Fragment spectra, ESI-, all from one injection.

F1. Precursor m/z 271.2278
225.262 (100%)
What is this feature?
Ion formula probably C16H31O3-. This scan alone may not settle the call. Some main peaks are unassigned, so the spectrum may be mixed. RT = 100.6 min CE 35.

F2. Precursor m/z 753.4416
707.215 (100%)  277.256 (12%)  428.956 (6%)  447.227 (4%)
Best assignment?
Ion formula probably C40H65O13-. This scan alone may not settle the call. Some main peaks are unassigned, so the spectrum may be mixed. RT = 100.4 min CE 35.

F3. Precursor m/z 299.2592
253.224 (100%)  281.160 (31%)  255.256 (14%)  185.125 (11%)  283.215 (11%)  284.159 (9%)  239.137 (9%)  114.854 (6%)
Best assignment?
Ion formula probably C18H35O3-. Some main peaks are unassigned, so the spectrum may be mixed. RT = 102.6 min CE 35.

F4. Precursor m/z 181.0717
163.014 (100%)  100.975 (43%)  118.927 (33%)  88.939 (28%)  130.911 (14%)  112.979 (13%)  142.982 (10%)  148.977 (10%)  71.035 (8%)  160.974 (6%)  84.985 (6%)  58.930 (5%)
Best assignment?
Ion formula probably C6H13O6-. Some main peaks are unassigned, so the spectrum may be mixed. RT = 98.6 min CE 35.

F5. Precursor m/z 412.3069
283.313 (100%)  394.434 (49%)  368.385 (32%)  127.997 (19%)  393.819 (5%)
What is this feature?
Ion formula probably C23H42NO5-. This scan alone may not settle the call. Some main peaks are unassigned, so the spectrum may be mixed. RT = 100.9 min CE 35.

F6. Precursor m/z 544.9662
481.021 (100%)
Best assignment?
Likely inorganic or metal-containing ion. This scan alone may not settle the call. RT = 100.6 min CE 35.

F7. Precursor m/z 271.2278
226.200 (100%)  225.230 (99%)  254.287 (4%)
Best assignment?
Ion formula probably C16H31O3-. Some main peaks are unassigned, so the spectrum may be mixed. RT = 100.7 min CE 35.

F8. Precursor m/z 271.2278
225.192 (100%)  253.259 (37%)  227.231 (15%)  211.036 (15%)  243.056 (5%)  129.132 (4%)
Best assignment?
Ion formula probably C16H31O3-. Some main peaks are unassigned, so the spectrum may be mixed. RT = 97.4 min CE 35.

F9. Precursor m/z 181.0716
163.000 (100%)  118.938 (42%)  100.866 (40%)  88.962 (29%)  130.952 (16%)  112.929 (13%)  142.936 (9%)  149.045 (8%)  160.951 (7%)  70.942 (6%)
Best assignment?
Ion formula probably C6H13O6-. Some main peaks are unassigned, so the spectrum may be mixed. RT = 98.0 min CE 35.

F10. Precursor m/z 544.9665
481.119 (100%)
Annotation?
Likely inorganic or metal-containing ion. This scan alone may not settle the call. RT = 100.1 min CE 35.

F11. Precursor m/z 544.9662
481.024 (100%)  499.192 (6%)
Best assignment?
Likely inorganic or metal-containing ion. This scan alone may not settle the call. RT = 100.9 min CE 35.

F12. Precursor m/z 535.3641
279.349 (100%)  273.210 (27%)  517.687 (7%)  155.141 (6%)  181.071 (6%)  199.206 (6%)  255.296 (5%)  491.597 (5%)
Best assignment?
Ion formula probably C31H51O7-. This scan alone may not settle the call. Some main peaks are unassigned, so the spectrum may be mixed. RT = 102.9 min CE 35.

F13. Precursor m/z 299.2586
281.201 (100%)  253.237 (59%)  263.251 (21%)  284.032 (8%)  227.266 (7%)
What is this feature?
Ion formula probably C18H35O3-. Some main peaks are unassigned, so the spectrum may be mixed. RT = 101.1 min CE 35.

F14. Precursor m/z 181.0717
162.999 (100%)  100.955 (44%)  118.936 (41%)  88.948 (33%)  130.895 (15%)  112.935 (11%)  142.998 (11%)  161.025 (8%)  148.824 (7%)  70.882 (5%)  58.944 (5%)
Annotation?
Ion formula probably C6H13O6-. Some main peaks are unassigned, so the spectrum may be mixed. RT = 97.0 min CE 35.

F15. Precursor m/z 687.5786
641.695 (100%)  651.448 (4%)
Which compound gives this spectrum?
Likely inorganic or metal-containing ion. RT = 104.9 min CE 35.

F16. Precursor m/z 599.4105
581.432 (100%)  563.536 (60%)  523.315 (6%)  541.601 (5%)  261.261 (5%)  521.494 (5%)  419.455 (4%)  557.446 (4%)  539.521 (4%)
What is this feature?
Ion formula probably C40H55O4-. This scan alone may not settle the call. Some main peaks are unassigned, so the spectrum may be mixed. RT = 100.1 min CE 35.

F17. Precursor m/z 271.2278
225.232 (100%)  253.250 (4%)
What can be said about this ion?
Ion formula probably C16H31O3-. This scan alone may not settle the call. Some main peaks are unassigned, so the spectrum may be mixed. RT = 100.5 min CE 35.

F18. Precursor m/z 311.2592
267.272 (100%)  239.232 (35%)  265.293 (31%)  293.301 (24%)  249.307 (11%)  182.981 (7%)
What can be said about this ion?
Ion formula probably C19H35O3-. Some main peaks are unassigned, so the spectrum may be mixed. RT = 101.5 min CE 35.

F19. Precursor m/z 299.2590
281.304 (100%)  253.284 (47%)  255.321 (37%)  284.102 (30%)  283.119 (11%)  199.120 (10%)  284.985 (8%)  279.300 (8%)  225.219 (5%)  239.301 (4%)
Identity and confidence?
Ion formula probably C18H35O3-. Some main peaks are unassigned, so the spectrum may be mixed. RT = 98.2 min CE 35.

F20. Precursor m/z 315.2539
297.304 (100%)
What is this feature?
Ion formula probably C18H35O4-. Some main peaks are unassigned, so the spectrum may be mixed. RT = 101.1 min CE 35.

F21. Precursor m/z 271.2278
225.186 (100%) [C14H25O2- (C2H6O lost)]
Best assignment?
Ion formula probably C16H31O3-. This scan alone may not settle the call. RT = 100.6 min CE 35.
Chance of each structure for C16H32O3 [M-H]-: hydroxyhexadecanoate, CCCCCCCCCCCCCCC(O)C(=O)O, p=0.06 | 3-Hydroxyhexadecanoic acid, CCCCCCCCCCCCCC(O)CC(=O)O, p=0.04 | 9-hydroxyhexadecanoic acid, CCCCCCCC(O)CCCCCCCC(=O)O, p=0.03 | none of these, p=0.87

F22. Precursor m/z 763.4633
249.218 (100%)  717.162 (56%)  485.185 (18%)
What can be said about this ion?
Ion formula probably C42H67O12-. This scan alone may not settle the call. Some main peaks are unassigned, so the spectrum may be mixed. RT = 105.0 min CE 35.

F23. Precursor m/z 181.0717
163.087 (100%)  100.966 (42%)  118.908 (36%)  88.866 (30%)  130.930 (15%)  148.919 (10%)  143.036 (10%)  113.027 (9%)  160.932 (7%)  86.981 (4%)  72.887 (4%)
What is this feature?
Ion formula probably C6H13O6-. Some main peaks are unassigned, so the spectrum may be mixed. RT = 97.4 min CE 35.

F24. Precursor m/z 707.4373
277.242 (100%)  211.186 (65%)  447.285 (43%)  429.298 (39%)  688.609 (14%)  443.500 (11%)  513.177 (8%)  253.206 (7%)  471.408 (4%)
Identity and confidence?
Ion formula probably C39H63O11-. Another ion of the same compound would help confirm this. Some main peaks are unassigned, so the spectrum may be mixed. RT = 100.3 min CE 35.

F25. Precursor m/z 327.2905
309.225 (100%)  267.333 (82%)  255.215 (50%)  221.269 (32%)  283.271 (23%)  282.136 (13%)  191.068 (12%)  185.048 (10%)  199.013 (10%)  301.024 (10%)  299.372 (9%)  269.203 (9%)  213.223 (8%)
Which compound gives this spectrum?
Ion formula probably C20H39O3-. Some main peaks are unassigned, so the spectrum may be mixed. RT = 104.7 min CE 35.

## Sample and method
Listed for the study as a whole: Petroselinum crispum, blank sample
Acquired on: LTQ-FT (Thermo Fisher Scientific)
This injection: cultivar: Paramount; tissue: shoot; organism: Petroselinum crispum; treatment: cultivation shelf grown
Dataset: LC-MS analysis of parsley
